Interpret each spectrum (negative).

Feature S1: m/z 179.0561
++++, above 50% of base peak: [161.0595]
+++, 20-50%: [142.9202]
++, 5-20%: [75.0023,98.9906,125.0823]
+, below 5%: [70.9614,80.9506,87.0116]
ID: Tentative composition C6H11O6-. Much of the strong signal is not assigned to this ion. Elutes at 820 s. Energy setting: 35.

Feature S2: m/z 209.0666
++++, above 50% of base peak: [129.0564 [C6H9O3- loss of CH4O4]]
+++, 20-50%: [159.0277]
++, 5-20%: [84.9796,86.9278,111.0003,141.0276]
+, below 5%: [88.9367,96.9621,98.9259,115.0051,190.9369]
ID: Tentative composition C7H13O7-. Elutes at 829 s. Energy setting: 35.
Chance of each structure for C6H12O5 [M+HCOO]-: 0.15 Arabino-2-deoxyhexose, OCC1OC(O)CC(O)C1O; 0.03 Desoxy-inosit, OC1CC(O)C(O)C(O)C1O; 0.82 none of these

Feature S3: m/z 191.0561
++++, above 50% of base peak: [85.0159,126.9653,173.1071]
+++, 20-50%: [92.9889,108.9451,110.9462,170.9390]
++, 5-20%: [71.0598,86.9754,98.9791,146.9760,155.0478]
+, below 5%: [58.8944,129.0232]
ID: Tentative composition C7H11O6-. Much of the strong signal is not assigned to this ion. Elutes at 835 s. Energy setting: 35.

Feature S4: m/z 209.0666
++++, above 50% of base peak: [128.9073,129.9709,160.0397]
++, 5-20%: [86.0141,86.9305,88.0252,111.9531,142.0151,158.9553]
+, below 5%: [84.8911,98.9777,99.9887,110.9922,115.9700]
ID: Tentative composition C7H13O7-. A better scan would help confirm this. Much of the strong signal is not assigned to this ion. Elutes at 836 s. Energy setting: 35.

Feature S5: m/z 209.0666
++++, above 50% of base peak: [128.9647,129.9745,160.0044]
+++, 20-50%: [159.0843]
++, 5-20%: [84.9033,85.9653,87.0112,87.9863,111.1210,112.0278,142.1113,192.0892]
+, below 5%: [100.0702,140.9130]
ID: Tentative composition C7H13O7-. A better scan would help confirm this. Much of the strong signal is not assigned to this ion. Elutes at 837 s. Energy setting: 35.

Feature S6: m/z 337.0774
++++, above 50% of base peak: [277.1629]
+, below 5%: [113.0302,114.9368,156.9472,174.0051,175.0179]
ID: Tentative composition C12H17O11-. A better scan would help confirm this. Much of the strong signal is not assigned to this ion. Elutes at 839 s. Energy setting: 35.

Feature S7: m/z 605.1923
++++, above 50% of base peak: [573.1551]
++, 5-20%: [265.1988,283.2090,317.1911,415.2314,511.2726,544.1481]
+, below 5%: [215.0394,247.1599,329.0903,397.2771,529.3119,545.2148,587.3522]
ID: Candidate ion formulas, none certain: C27H33N4O10S- 0.17. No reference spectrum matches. Elutes at 840 s. Energy setting: 35.

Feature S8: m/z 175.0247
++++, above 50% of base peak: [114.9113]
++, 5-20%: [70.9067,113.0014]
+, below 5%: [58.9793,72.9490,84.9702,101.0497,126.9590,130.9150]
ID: Likely inorganic or metal-containing ion. Elutes at 841 s. Energy setting: 35.

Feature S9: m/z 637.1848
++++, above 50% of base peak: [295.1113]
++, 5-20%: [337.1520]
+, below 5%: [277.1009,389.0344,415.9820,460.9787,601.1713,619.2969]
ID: Candidate ion formulas, none certain: C21H38N2O18P- 0.14. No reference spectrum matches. Elutes at 849 s. Energy setting: 35.

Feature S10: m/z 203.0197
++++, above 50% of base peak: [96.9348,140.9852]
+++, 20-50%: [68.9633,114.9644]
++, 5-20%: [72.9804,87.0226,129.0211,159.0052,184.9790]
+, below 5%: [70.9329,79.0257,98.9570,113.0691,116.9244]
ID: Likely inorganic or metal-containing ion. The spectrum may be mixed. Elutes at 851 s. Energy setting: 35.

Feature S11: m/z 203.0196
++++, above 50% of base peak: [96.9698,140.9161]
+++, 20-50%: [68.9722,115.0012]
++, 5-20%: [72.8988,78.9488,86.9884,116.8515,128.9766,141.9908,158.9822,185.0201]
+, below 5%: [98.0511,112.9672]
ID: Likely inorganic or metal-containing ion. The spectrum may be mixed. Elutes at 863 s. Energy setting: 35.

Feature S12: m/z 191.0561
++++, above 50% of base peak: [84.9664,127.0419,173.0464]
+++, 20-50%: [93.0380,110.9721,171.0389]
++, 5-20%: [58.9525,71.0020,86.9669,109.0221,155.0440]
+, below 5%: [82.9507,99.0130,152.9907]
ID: Tentatively Quinic acid, O=C(O)C1(O)CC(O)C(O)C(O)C1 or a related isomer (C7H12O6, [M-H]-). Much of the strong signal is not assigned to this ion. The spectrum may be mixed. Elutes at 865 s. Energy setting: 35.

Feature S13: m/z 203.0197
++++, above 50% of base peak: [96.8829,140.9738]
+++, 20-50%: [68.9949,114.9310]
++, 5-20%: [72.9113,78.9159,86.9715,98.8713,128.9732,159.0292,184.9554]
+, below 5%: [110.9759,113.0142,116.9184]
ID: Likely inorganic or metal-containing ion. The spectrum may be mixed. Elutes at 886 s. Energy setting: 35.

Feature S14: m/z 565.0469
++++, above 50% of base peak: [323.0986 [C12H19O10-]]
+, below 5%: [211.0952,241.0521,385.1062,403.0434,547.0700]
ID: Tentatively Uridine diphosphate glucose, O=c1nc(O)ccn1C1OC(COP(=O)(O)OP(=O)(O)OC2OC(CO)C(O)C(O)C2O)C(O)C1O or a related isomer (C15H24N2O17P2, [M-H]-). Likely class: Pyrimidine nucleotides. A better scan would help confirm this. Elutes at 897 s. Energy setting: 35.
Chance of each structure for C15H24N2O17P2 [M-H]-: 0.52 Uridine diphosphate glucose, O=c1nc(O)ccn1C1OC(COP(=O)(O)OP(=O)(O)OC2OC(CO)C(O)C(O)C2O)C(O)C1O; 0.13 O=c1ccn(C2OC(COP(=O)(O)OP(=O)(O)OC3OC(C(O)CO)C(O)C3O)C(O)C2O)c(=O)[nH]1; 0.06 O=c1ccn(C2OC(COP(=O)(O)OP(=O)(O)OC3C(O)C(O)C(O)C(O)C3O)C(O)C2O)c(=O)[nH]1; 0.04 O=c1ccn(C2OC(COP(=O)(O)OP(=O)(O)OCC3(O)OC(CO)C(O)C3O)C(O)C2O)c(=O)[nH]1; 0.04 O=c1ccn(C2OC(COP(=O)(O)OP(=O)(O)OCC3OC(O)C(O)C(O)C3O)C(O)C2O)c(=O)[nH]1; 0.21 none of these

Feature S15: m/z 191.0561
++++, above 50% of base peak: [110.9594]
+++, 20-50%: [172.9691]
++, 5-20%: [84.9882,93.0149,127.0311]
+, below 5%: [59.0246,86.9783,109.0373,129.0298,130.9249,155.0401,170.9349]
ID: Tentative composition C7H11O6-. Much of the strong signal is not assigned to this ion. The spectrum may be mixed. Elutes at 898 s. Energy setting: 35.

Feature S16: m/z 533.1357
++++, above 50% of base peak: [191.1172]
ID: Tentative composition C18H29O18-. A better scan would help confirm this. Much of the strong signal is not assigned to this ion. The spectrum may be mixed. Elutes at 899 s. Energy setting: 35.

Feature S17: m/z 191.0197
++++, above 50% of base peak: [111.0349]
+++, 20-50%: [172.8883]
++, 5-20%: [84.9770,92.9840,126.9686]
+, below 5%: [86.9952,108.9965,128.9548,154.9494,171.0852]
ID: Tentative composition C6H7O7-. A better scan would help confirm this. Much of the strong signal is not assigned to this ion. The spectrum may be mixed. Elutes at 899 s. Energy setting: 35.

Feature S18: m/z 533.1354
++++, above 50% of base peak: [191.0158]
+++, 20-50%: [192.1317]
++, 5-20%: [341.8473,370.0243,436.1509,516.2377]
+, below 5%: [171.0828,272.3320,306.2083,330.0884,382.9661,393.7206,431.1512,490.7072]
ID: Tentative composition C18H29O18-. A better scan would help confirm this. Much of the strong signal is not assigned to this ion. Elutes at 903 s. Energy setting: 35.

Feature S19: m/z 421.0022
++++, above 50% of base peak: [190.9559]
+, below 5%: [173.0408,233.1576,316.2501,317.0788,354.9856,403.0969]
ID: Candidate ion formulas, none certain: C15H13BrF3N2O4- 0.86. If right, neutral C15H14BrF3N2O4, [M-H]-. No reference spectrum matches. Elutes at 906 s. Energy setting: 35.

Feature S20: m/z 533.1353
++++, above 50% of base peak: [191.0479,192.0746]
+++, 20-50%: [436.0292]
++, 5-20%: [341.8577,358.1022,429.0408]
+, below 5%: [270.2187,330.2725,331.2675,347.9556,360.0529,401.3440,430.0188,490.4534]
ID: Tentative composition C18H29O18-. A better scan would help confirm this. Much of the strong signal is not assigned to this ion. Elutes at 906 s. Energy setting: 35.

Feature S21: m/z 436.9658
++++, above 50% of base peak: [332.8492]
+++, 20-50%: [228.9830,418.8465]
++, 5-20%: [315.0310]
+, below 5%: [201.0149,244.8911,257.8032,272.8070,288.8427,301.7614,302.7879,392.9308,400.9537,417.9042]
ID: Likely inorganic or metal-containing ion. Elutes at 926 s. Energy setting: 35.

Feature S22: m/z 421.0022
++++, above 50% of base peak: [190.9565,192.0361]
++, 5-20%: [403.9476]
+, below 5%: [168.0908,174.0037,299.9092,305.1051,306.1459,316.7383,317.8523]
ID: Candidate ion formulas, none certain: C15H13BrF3N2O4- 0.89. If right, neutral C15H14BrF3N2O4, [M-H]-. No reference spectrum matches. Elutes at 927 s. Energy setting: 35.

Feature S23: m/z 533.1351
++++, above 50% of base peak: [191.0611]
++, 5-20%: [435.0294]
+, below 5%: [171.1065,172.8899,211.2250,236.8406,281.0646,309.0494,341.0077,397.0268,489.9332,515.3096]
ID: Formula: undetermined. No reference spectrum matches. Elutes at 933 s. Energy setting: 35.

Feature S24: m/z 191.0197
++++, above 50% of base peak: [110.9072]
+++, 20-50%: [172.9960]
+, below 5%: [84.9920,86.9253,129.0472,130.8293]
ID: Tentative composition C6H7O7-. Much of the strong signal is not assigned to this ion. The spectrum may be mixed. Elutes at 933 s. Energy setting: 35.

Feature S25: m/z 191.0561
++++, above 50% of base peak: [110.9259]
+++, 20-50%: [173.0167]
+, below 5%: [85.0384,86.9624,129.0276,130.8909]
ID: Tentative composition C7H11O6-. Much of the strong signal is not assigned to this ion. The spectrum may be mixed. Elutes at 934 s. Energy setting: 35.

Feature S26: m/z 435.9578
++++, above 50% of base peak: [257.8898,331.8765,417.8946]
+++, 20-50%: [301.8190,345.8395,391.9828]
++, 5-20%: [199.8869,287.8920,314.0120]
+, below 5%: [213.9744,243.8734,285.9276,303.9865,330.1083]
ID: Likely inorganic or metal-containing ion. Elutes at 934 s. Energy setting: 35.

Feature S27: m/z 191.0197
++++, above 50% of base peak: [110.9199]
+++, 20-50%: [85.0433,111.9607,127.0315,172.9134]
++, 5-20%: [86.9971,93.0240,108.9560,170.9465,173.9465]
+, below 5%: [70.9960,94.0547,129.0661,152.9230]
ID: Tentative composition C6H7O7-. A better scan would help confirm this. Much of the strong signal is not assigned to this ion. The spectrum may be mixed. Elutes at 949 s. Energy setting: 35.

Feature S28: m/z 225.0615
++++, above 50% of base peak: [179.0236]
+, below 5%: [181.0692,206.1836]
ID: Tentative composition C7H13O8-. A better scan would help confirm this. Much of the strong signal is not assigned to this ion. Elutes at 955 s. Energy setting: 35.

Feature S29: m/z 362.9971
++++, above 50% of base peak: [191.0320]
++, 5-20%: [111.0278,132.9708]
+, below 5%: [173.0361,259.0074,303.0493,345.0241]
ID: Candidate ion formulas, none certain: C16H6ClF2N2O4- 0.26; C11H11N2O8S2- 0.26. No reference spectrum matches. Elutes at 959 s. Energy setting: 35.

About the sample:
Listed for the study as a whole: Petroselinum crispum, blank sample
Instrument: LTQ-FT (Thermo Fisher Scientific)
Sample: organism: Petroselinum crispum; treatment: greenhouse grown; cultivar: Paramount; tissue: shoot
Title: LC-MS analysis of parsley
Accession: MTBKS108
